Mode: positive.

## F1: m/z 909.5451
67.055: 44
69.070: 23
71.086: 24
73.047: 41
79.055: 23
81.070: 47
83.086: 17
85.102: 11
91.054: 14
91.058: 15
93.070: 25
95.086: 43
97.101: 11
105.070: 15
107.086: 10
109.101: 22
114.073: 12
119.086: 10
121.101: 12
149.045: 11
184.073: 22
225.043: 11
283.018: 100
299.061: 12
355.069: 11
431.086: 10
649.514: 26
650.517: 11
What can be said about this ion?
Composition C47H83NaO13P+; not identified further. Estimated probability 0.91. Elutes at 4.3 min.
Assigned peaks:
m/z 67.055 C5H7+
m/z 69.070 C5H9+
m/z 71.086 C5H11+
m/z 79.055 C6H7+
m/z 81.070 C6H9+
m/z 83.086 C6H11+
m/z 85.102 C6H13+
m/z 91.054 C7H7+
m/z 93.070 C7H9+
m/z 95.086 C7H11+
m/z 97.101 C7H13+
m/z 105.070 C8H9+
m/z 107.086 C8H11+
m/z 109.101 C8H13+
m/z 119.086 C9H11+
m/z 121.101 C9H13+
m/z 149.045 C5H9O5+
m/z 184.073 C9H12O4+•

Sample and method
Source: Mus musculus
MS platform: Q Exactive
Run type: standard
Method: C8 column, positive mode, Q Exactive
Title: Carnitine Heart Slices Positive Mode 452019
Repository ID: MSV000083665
